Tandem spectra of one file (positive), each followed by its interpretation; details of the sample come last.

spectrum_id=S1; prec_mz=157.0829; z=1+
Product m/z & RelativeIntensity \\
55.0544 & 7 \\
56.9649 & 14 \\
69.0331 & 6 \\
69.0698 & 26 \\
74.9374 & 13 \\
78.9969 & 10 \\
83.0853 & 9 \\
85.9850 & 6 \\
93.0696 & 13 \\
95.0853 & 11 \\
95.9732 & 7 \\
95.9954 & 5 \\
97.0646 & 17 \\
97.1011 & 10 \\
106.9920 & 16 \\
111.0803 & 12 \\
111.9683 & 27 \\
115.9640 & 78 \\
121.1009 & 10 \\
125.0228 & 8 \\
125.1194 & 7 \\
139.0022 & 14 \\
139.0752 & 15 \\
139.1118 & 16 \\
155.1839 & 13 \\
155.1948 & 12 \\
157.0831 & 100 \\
Ion formula probably C6H14NaO3+. The call may need more than this one scan. Much of the strong signal is not assigned to this ion. RT = 4.4 min

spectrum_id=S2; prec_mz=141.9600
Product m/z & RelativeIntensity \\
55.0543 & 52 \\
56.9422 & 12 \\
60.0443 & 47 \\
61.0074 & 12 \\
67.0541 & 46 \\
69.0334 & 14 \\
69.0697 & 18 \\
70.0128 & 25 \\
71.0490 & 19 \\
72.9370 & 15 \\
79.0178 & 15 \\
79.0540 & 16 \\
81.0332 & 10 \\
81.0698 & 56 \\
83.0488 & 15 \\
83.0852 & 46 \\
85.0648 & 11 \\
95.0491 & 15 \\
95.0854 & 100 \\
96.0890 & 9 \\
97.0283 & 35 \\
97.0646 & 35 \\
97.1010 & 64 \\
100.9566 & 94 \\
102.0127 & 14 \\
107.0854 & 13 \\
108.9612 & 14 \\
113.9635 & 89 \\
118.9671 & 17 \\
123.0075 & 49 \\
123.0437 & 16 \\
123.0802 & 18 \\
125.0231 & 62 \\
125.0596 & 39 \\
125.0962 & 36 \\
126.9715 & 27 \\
Not annotated. RT = 4.4 min

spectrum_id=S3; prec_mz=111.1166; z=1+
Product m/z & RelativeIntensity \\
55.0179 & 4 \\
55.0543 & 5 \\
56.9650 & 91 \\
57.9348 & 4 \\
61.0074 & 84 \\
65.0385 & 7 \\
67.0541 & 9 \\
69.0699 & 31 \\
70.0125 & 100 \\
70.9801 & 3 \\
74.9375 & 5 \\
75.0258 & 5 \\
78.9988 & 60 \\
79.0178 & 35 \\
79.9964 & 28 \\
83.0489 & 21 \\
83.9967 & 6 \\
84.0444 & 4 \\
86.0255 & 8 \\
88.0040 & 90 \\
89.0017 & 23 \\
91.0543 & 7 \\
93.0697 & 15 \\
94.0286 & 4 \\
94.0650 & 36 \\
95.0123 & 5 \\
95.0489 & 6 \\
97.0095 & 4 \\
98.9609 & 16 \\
Ion formula probably C8H15+. May be an in-source fragment. Much of the strong signal is not assigned to this ion. RT = 4.3 min

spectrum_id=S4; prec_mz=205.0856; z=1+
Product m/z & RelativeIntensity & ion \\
55.9345 & 7 &  \\
57.0700 & 9 & C4H9+ \\
69.0336 & 2 &  \\
72.9372 & 2 &  \\
73.9449 & 4 &  \\
81.0697 & 3 &  \\
87.0438 & 4 & C4H7O2+ \\
96.9609 & 15 &  \\
101.9643 & 8 &  \\
105.0699 & 2 &  \\
105.9345 & 9 &  \\
107.9504 & 2 &  \\
109.0282 & 2 &  \\
113.9634 & 8 &  \\
114.9717 & 6 &  \\
117.9344 & 3 &  \\
118.9426 & 2 &  \\
119.9751 & 4 &  \\
128.9506 & 16 &  \\
135.9455 & 8 &  \\
141.9583 & 4 &  \\
145.0645 & 2 &  \\
145.9295 & 25 &  \\
145.9547 & 2 &  \\
149.0231 & 100 & C8H5O3+ (loss of C4H8) \\
150.0269 & 4 &  \\
163.9399 & 28 &  \\
187.0759 & 2 &  \\
205.0862 & 8 & C12H13O3+ (precursor) \\
Tentatively Monobutyl phthalate, CCCCOC(=O)c1ccccc1C(=O)O (C12H14O4, [M+H-H2O]+). Class: Benzene and substituted derivatives. Estimated probability 0.59. RT = 4.2 min.
Ranked candidates for C12H14O4 [M+H-H2O]+: Monobutyl phthalate, CCCCOC(=O)c1ccccc1C(=O)O: 0.59; something else: 0.41

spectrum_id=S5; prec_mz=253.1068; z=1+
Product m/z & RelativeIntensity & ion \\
82.9879 & 5 &  \\
113.9638 & 10 &  \\
117.0700 & 11 & C9H9+ \\
145.0644 & 100 & C10H9O+ \\
175.0751 & 6 & C11H11O2+ (loss of C2H6O3) \\
217.0859 & 7 & C13H13O3+ (loss of 2 H2O) \\
221.0607 & 11 &  \\
225.0927 & 7 &  \\
Ion formula probably C13H17O5+. Estimated probability 0.85. RT = 4.3 min.
Ranked candidates for C13H16O5 [M+H]+: leptothalenone A, COc1cc2c(c(O)c1C(C)O)C(=O)CCC2O: 0.09; 2,3-bis(hydroxymethyl)-7-hydroxy-6-methoxy-1-tetralone, COc1cc2c(cc1O)C(=O)C(CO)C(CO)C2: 0.08; Cc1ccc2c(c1O)C(=O)OC(CC(O)CO)C2 (in silico): 0.05; something else: 0.78

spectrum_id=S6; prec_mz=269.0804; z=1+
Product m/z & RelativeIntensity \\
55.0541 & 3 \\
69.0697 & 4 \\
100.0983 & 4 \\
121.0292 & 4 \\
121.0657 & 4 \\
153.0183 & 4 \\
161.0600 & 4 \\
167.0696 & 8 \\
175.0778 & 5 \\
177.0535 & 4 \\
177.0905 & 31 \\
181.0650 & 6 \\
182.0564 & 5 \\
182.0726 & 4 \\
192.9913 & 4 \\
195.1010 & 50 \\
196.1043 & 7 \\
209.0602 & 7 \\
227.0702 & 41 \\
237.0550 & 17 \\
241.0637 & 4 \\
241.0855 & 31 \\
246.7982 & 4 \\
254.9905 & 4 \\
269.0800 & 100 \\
The ion is C16H13O4+. RT = 4.3 min

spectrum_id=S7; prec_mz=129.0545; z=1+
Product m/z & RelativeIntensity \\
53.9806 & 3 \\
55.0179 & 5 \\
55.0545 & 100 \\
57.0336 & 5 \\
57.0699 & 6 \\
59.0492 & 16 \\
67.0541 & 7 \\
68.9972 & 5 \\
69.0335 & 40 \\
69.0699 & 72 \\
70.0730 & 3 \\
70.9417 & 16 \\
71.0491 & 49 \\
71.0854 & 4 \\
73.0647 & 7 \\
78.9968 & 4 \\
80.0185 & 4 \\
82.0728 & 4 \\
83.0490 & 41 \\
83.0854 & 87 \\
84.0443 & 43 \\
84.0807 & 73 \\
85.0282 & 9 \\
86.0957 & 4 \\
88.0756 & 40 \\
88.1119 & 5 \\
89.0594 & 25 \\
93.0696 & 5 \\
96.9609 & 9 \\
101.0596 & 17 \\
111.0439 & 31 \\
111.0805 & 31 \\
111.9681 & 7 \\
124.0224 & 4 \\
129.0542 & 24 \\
Losses from the precursor: H2O to 111.0439, CH2O2 to 83.0490, C2H4O2 to 69.0335, C2H2O3 to 55.0545. By mass alone: 111.0439 C6H7O2+, 101.0596 C5H9O2+, 89.0594 C4H9O2+, 85.0282 C4H5O2+, 84.0443 C4H6NO+, 83.0490 C5H7O+, 73.0647 C4H9O+, 71.0491 C4H7O+, 69.0699 C5H9+, 69.0335 C4H5O+, 67.0541 C5H7+, 59.0492 C3H7O+, 57.0699 C4H9+, 57.0336 C3H5O+, 55.0545 C4H7+. Possible markers: 89.0594 (polyethylene glycol unit), 84.0443 (glutamate or glutamine fragment). RT = 4.2 min

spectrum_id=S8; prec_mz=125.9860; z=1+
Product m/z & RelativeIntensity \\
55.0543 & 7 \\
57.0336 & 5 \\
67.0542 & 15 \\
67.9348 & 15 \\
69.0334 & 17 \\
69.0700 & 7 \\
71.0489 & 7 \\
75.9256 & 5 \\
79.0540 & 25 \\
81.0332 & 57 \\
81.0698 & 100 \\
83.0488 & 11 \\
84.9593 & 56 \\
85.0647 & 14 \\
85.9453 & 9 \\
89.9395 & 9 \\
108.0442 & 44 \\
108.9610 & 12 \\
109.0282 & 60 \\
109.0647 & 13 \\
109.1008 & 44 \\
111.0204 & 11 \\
Not annotated. RT = 4.3 min

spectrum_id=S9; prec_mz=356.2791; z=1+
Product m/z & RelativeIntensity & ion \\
118.0773 & 22 & C9H10+• \\
121.0647 & 3 &  \\
153.0187 & 4 &  \\
159.0801 & 8 & C11H11O+ \\
160.1244 & 5 &  \\
161.0959 & 100 & C11H13O+ \\
162.0991 & 3 &  \\
175.1115 & 4 &  \\
176.1194 & 37 & C12H16O+• \\
177.0906 & 46 & C11H13O2+ \\
178.0943 & 2 &  \\
226.9198 & 2 &  \\
249.1845 & 91 &  \\
249.2088 & 4 &  \\
250.1878 & 13 &  \\
Tentatively 1,4-bis(2-tert-butylperoxypropan-2-yl)benzene, CC(C)(C)OOC(C)(C)c1ccc(C(C)(C)OOC(C)(C)C)cc1 (C20H34O4, [M+NH4]+). Estimated probability 0.57. RT = 4.3 min.
Ranked candidates for C20H34O4 [M+NH4]+: 1,4-bis(2-tert-butylperoxypropan-2-yl)benzene, CC(C)(C)OOC(C)(C)c1ccc(C(C)(C)OOC(C)(C)C)cc1: 0.57; something else: 0.43

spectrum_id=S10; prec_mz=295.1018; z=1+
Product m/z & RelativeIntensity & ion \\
60.9000 & 2 &  \\
68.9970 & 3 &  \\
69.0334 & 33 & C4H5O+ \\
80.0063 & 2 &  \\
85.0281 & 13 & C4H5O2+ \\
87.0439 & 12 & C4H7O2+ \\
97.0282 & 25 & C5H5O2+ \\
111.0072 & 3 &  \\
115.0389 & 37 & C5H7O3+ \\
129.0179 & 25 & C5H5O4+ \\
129.9437 & 2 &  \\
133.0487 & 4 &  \\
137.0589 & 3 &  \\
145.0495 & 3 &  \\
149.0233 & 12 & C8H5O3+ \\
151.0387 & 6 & C8H7O3+ \\
157.0492 & 100 & C7H9O4+ \\
158.0526 & 11 &  \\
171.1388 & 4 &  \\
208.7778 & 3 &  \\
Ion formula probably C11H19O9+. Estimated probability 0.53. RT = 4.4 min

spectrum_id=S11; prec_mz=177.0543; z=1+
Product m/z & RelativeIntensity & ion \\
55.9347 & 3 &  \\
59.0491 & 2 &  \\
75.0261 & 3 &  \\
81.0333 & 3 &  \\
96.9608 & 11 &  \\
107.9504 & 3 &  \\
113.9635 & 7 &  \\
114.9712 & 4 &  \\
117.9348 & 6 &  \\
118.0316 & 4 &  \\
120.0805 & 2 &  \\
128.9505 & 12 &  \\
135.9451 & 4 &  \\
149.0231 & 100 & C8H5O3+ (loss of C2H4) \\
150.0267 & 5 &  \\
159.0802 & 3 &  \\
159.9461 & 3 &  \\
177.0544 & 3 & C10H9O3+ (precursor) \\
[M+H-H2O]+ of C10H10O4; probably Monoethyl phthalate, CCOC(=O)c1ccccc1C(=O)O or a near isomer. Estimated probability 0.78. RT = 4.4 min.
Ranked candidates for C10H10O4 [M+H-H2O]+: Monoethyl phthalate, CCOC(=O)c1ccccc1C(=O)O: 0.26; something else: 0.74

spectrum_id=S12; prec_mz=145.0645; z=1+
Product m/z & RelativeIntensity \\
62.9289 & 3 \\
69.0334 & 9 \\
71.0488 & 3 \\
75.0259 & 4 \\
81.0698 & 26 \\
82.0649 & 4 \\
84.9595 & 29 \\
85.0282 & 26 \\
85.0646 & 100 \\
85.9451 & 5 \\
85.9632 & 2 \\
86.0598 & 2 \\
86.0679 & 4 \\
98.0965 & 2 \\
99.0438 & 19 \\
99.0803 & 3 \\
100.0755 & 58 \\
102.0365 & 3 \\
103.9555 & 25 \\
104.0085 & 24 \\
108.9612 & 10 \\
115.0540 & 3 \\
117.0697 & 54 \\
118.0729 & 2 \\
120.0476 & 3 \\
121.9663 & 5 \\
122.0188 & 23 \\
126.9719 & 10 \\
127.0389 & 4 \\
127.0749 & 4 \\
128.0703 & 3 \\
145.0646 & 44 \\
C10H9O+; most likely C10H8O as [M+H]+. No structure assigned. RT = 4.3 min

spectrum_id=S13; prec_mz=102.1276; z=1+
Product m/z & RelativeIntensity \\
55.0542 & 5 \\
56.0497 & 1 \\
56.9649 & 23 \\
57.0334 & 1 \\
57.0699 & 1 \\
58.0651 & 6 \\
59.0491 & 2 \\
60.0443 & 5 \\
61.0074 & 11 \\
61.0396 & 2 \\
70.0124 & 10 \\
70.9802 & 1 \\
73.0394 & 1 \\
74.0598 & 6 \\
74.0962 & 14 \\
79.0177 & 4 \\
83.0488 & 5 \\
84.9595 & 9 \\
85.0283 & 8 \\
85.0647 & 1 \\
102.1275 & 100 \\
The ion is C6H16N+. RT = 4.3 min

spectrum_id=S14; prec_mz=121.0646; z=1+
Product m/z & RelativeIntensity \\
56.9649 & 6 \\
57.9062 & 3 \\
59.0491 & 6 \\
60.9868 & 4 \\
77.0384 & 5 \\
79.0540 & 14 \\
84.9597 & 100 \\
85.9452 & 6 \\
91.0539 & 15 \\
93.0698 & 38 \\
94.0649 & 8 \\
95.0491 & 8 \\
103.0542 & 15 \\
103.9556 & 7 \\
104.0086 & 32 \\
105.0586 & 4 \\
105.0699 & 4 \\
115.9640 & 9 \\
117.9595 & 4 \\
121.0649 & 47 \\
The ion is C8H9O+. A better scan would help confirm this. RT = 4.3 min

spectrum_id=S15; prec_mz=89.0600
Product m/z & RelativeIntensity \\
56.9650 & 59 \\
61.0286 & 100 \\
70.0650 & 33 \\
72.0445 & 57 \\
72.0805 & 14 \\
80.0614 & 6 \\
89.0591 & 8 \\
Losses from the precursor: C2H4 to 61.0286. By mass alone: 61.0286 C2H5O2+. RT = 4.4 min

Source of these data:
The study covers: Bacteria, Fungi
Mass spectrometer: Q Exactive Plus
Preparation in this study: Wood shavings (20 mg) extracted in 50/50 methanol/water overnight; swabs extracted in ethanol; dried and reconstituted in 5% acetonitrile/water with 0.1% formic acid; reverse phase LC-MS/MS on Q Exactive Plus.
Material: wood shavings extract
Method: reverse phase LC-MS/MS, Q Exactive Plus
Dataset: Chemical composition of material extractives influences microbial growth and dynamics on wetted wood materials
Tags: metabolomics, built environment, wood
Accession: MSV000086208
